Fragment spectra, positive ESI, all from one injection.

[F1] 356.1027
74.0970 | 3 / 229.0607 | 6 "C12H9N2O3+ (loss of C9H5N)" / 282.1021 | 23 "C19H12N3+ (loss of C2H2O3)" / 310.0968 | 100 "C20H12N3O+ (loss of CH2O2)" / 328.1075 | 26 "C20H14N3O2+ (loss of CO)" / 356.1021 | 32 "precursor"
Result: Likely Pityriacitrin B, O=C(O)c1cc2c([nH]c3ccccc32)c(C(=O)c2c[nH]c3ccccc23)n1 (C21H13N3O3, [M+H]+). Eluted at 5.3 min.
Candidates for C21H13N3O3 [M+H]+, with the chance of each: Pityriacitrin B, O=C(O)c1cc2c([nH]c3ccccc32)c(C(=O)c2c[nH]c3ccccc23)n1 (74%); something else (26%)

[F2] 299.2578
55.0548 | 12 "C4H7+" / 57.0341 | 40 "C3H5O+" / 57.0705 | 100 "C4H9+" / 67.0548 | 19 "C5H7+" / 69.0705 | 31 "C5H9+" / 71.0861 | 78 "C5H11+" / 81.0703 | 40 "C6H9+" / 83.0503 | 2 / 83.0861 | 25 "C6H11+" / 85.0653 | 2 / 85.1016 | 44 "C6H13+" / 89.0599 | 3 / 95.0859 | 45 "C7H11+" / 97.1016 | 13 "C7H13+" / 109.1013 | 25 "C8H13+ (loss of C10H22O3)" / 111.1173 | 7 "C8H15+ (loss of C10H20O3)" / 123.1167 | 11 "C9H15+ (loss of C9H20O3)" / 125.1320 | 3 / 137.1329 | 7 "C10H17+ (loss of C8H18O3)" / 221.9894 | 8 / 243.2309 | 11 / 268.2630 | 9 / 299.2579 | 59 "precursor"
Result: A weak lead: MG 15:0, C18H36O4, [M+H-H2O]+. Eluted at 5.3 min.

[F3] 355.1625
56.9927 | 5 / 73.0471 | 9 / 83.9012 | 6 / 91.0576 | 22 / 119.1429 | 5 / 140.9851 | 5 / 204.0631 | 100 "C9H11NNaO3+ (loss of C9H13NO)" / 263.1405 | 6 "C17H20NaO+ (loss of CH4N2O3)" / 271.0678 | 13 / 285.0105 | 12 / 308.8976 | 6
Result: Likely Isoxaben, CCC(C)(CC)c1cc(NC(=O)c2c(OC)cccc2OC)on1 (C18H24N2O4, [M+Na]+). Class: Benzene and substituted derivatives. This scan alone may not settle the call. Eluted at 5.3 min.
Candidates for C18H24N2O4 [M+Na]+, with the chance of each: Isoxaben, CCC(C)(CC)c1cc(NC(=O)c2c(OC)cccc2OC)on1 (87%); something else (13%)

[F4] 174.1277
61.9880 | 1 / 70.8835 | 1 / 72.0961 | 2 / 93.8934 | 2 / 118.0653 | 10 "C8H8N+ (loss of C4H8)" / 132.0807 | 28 "C9H10N+ (loss of C3H6)" / 135.8241 | 2 / 144.0807 | 3 "C10H10N+ (loss of C2H6)" / 145.0886 | 5 "C10H11N+•" / 158.0964 | 4 "C11H12N+ (loss of CH4)" / 159.1041 | 6 "C11H13N+•" / 174.1277 | 100 "precursor"
Result: Likely 2,2,4-Trimethyl-1,2-dihydroquinoline, CC1=CC(C)(C)Nc2ccccc21 (C12H15N, [M+H]+). Class: Quinolines and derivatives. Eluted at 5.3 min.
Candidates for C12H15N [M+H]+, with the chance of each: 2,2,4-Trimethyl-1,2-dihydroquinoline, CC1=CC(C)(C)Nc2ccccc21 (85%); something else (15%)

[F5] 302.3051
55.0549 | 1 / 57.0705 | 8 "C4H9+" / 60.0450 | 11 / 67.0549 | 1 "C5H7+" / 70.0657 | 8 / 71.0861 | 7 "C5H11+" / 74.0604 | 4 / 81.0704 | 1 "C6H9+" / 83.0857 | 2 "C6H11+" / 85.1015 | 2 "C6H13+" / 88.0395 | 4 / 88.0761 | 14 / 95.0857 | 2 "C7H11+" / 97.1011 | 1 "C7H13+" / 102.0552 | 2 / 102.0916 | 2 / 106.0501 | 26 / 106.0865 | 11 / 108.9673 | 1 / 109.1014 | 2 "C8H13+ (loss of C10H27NO2)" / 120.0658 | 6 / 120.0813 | 7 / 120.0899 | 2 / 123.1162 | 1 "C9H15+ (loss of C9H25NO2)" / 266.7422 | 1 / 284.2940 | 7 / 302.3051 | 100 "precursor"
Result: The ion is C18H40NO2+. Eluted at 5.4 min.

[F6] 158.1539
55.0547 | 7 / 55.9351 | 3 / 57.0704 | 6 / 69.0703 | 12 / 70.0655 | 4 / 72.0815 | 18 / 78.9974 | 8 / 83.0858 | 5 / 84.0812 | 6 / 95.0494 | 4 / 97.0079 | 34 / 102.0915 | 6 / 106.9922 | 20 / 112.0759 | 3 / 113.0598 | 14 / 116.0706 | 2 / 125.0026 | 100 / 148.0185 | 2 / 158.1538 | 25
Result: Ion C9H20NO+, likely [M+H]+ of C9H19NO; structure open. Eluted at 5.4 min.

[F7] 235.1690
57.0706 | 17 "C4H9+ (loss of C11H14O2)" / 91.0657 | 3 / 93.0700 | 4 / 95.0860 | 7 "C7H11+ (loss of C8H12O2)" / 109.1010 | 7 "C8H13+ (loss of C7H10O2)" / 119.0857 | 6 "C9H11+ (loss of C6H12O2)" / 121.1010 | 9 "C9H13+ (loss of C6H10O2)" / 133.1014 | 5 "C10H13+ (loss of C5H10O2)" / 137.0957 | 7 "C9H13O+ (loss of C6H10O)" / 179.1066 | 100 "C11H15O2+ (loss of C4H8)" / 221.9923 | 10 / 222.0187 | 6 / 235.1689 | 87 "precursor"
Result: Likely 3,5-Ditert-butyl-4-hydroxybenzaldehyde, CC(C)(C)c1cc(C=O)cc(C(C)(C)C)c1O (C15H22O2, [M+H]+). Eluted at 5.4 min.
Candidates for C15H22O2 [M+H]+, with the chance of each: 3,5-Ditert-butyl-4-hydroxybenzaldehyde, CC(C)(C)c1cc(C=O)cc(C(C)(C)C)c1O (83%); 3,5-Di-tert-butylsalicylaldehyde, CC(C)(C)c1cc(C=O)c(O)c(C(C)(C)C)c1 (6%); something else (11%)

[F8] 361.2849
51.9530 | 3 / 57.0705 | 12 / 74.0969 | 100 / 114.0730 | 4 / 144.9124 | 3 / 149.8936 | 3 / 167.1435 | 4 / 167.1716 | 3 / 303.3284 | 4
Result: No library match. Ranked ion formulas (unconfirmed): C22H37N2O2+ (46% of fragment height). The first would be C22H36N2O2 as [M+H]+. If C22H37N2O2+: assigned ions: 167.1435 C11H19O+, 74.0969 C4H12N+, 57.0705 C4H9+. Eluted at 5.4 min.

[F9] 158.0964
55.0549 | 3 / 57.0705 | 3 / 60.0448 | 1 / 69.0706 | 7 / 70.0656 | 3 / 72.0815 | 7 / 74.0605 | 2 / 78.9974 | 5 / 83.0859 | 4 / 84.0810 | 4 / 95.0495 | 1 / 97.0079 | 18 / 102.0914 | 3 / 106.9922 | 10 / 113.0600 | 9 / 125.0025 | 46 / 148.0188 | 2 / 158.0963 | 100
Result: Ion formula probably C11H12N+. Possibly formed in the source. Eluted at 5.4 min.

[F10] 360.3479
50.9040 | 3 / 52.8949 | 3 / 57.0706 | 17 "C4H9+" / 70.0658 | 14 "C4H8N+" / 71.0820 | 3 / 71.0860 | 14 "C5H11+" / 74.0969 | 7 "C4H12N+" / 85.1015 | 6 "C6H13+" / 88.0761 | 62 "C4H10NO+" / 102.0919 | 4 "C5H12NO+" / 114.0721 | 19 / 150.0946 | 3 / 150.1124 | 13 "C6H16NO3+" / 152.9053 | 3 / 224.7916 | 4 / 226.8021 | 3 / 250.1346 | 3 / 298.3103 | 33 "C19H40NO+ (loss of C2H6O2)" / 302.1143 | 4 / 324.3063 | 4 / 360.3481 | 100 "precursor"
Result: Ion formula probably C21H46NO3+. Eluted at 5.4 min.

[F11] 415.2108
56.1846 | 3 / 56.1880 | 4 / 57.1293 | 4 / 70.2338 | 4 / 119.0857 | 100 "C9H11+" / 133.0646 | 18 "C9H9O+" / 221.1521 | 20 / 226.3094 | 5
Result: The ion is C24H31O6+. This scan alone may not settle the call. Eluted at 5.5 min.
Candidates, with the chance of each: Schizandrin, COc1cc2c(c(OC)c1OC)-c1c(cc(OC)c(OC)c1OC)CC(C)(O)C(C)C2 as [M+H-H2O]+ (14%); CCc1ccc(C2OC3COC(c4ccc(CC)cc4)OC3C(C(O)CO)O2)cc1 as [M+H]+ (4%); Dimethyldibenzylidene sorbitol, Cc1ccc(C2OC3COC(c4ccc(C)c(C)c4)OC3C(C(O)CO)O2)cc1C as [M+H]+ (3%); something else (79%)

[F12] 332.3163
56.0501 | 17 "C3H6N+" / 57.0706 | 20 "C4H9+" / 57.0732 | 4 / 58.0657 | 15 "C3H8N+" / 71.0859 | 15 "C5H11+" / 74.0605 | 23 "C3H8NO+" / 85.1013 | 9 "C6H13+" / 86.0604 | 5 "C4H8NO+" / 88.0758 | 24 "C4H10NO+" / 108.1495 | 5 / 118.0864 | 10 "C5H12NO2+" / 122.0813 | 37 "C4H12NO3+" / 127.9854 | 4 / 221.1630 | 19 / 284.2937 | 52 / 314.3031 | 5 / 332.3155 | 100 "precursor"
Result: The ion is C19H42NO3+. Class: Organonitrogen compounds. Eluted at 5.5 min.
Candidates for C19H42NO3 [M]+, with the chance of each: CCCCCCCCCCCCCCC[N+](O)(CCO)CCO (in silico) (14%); something else (86%)

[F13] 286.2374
57.0705 | 7 "C4H9+" / 71.0861 | 11 "C5H11+" / 81.0704 | 4 "C6H9+" / 85.1016 | 6 "C6H13+" / 86.0969 | 100 "C5H12N+" / 95.0859 | 4 "C7H11+ (loss of C9H21NO3)" / 132.1019 | 49 "C6H14NO2+ (loss of C10H18O)" / 155.1430 | 3
Result: [M+H]+ of C16H31NO3; a weak lead is 2-(decanoylamino)hexanoic acid, CCCCCCCCCC(=O)NC(CCCC)C(=O)O or something close to it. Class: Carboxylic acids and derivatives. Eluted at 5.5 min.
Candidates for C16H31NO3 [M+H]+, with the chance of each: Leu-C10:0, CCCCCCCCCC(=O)NC(CC(C)C)C(=O)O (30%); 2-(decanoylamino)hexanoic acid, CCCCCCCCCC(=O)NC(CCCC)C(=O)O (4%); 2-(decanoylamino)-3-methylpentanoic acid, CCCCCCCCCC(=O)NC(C(=O)O)C(C)CC (in silico) (3%); something else (63%)

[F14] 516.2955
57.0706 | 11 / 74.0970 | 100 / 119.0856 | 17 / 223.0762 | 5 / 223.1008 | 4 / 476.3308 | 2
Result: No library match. Ranked ion formulas (unconfirmed): C29H42NO7+ (67% of fragment height). If C29H42NO7+: fragments: 223.0762 C15H11O2+, 119.0856 C9H11+, 74.0970 C4H12N+, 57.0706 C4H9+. Eluted at 5.5 min.

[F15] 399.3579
57.0708 | 5 "C4H9+" / 66.9556 | 4 / 79.9867 | 4 / 85.1019 | 7 "C6H13+" / 128.9215 | 5 / 249.0491 | 5 / 296.2943 | 100 "C19H38NO+ (loss of C4H9NO2)" / 341.1699 | 5
Result: [M+H]+ of C23H46N2O3; a weak lead is pendecamaine, CCCCCCCCCCCCCCCC(=O)NCCC[N+](C)(C)CC(=O)[O-] or something close to it. Eluted at 5.6 min.
Candidates for C23H46N2O3 [M+H]+, with the chance of each: pendecamaine, CCCCCCCCCCCCCCCC(=O)NCCC[N+](C)(C)CC(=O)[O-] (51%); something else (49%)

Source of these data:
Sample origin: Bacillus subtilis
Mass spectrometer: Q Exactive HF
Preparation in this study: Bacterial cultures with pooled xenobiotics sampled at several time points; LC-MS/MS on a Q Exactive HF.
Sample: time: time point 1; method: Q Exactive HF
Title: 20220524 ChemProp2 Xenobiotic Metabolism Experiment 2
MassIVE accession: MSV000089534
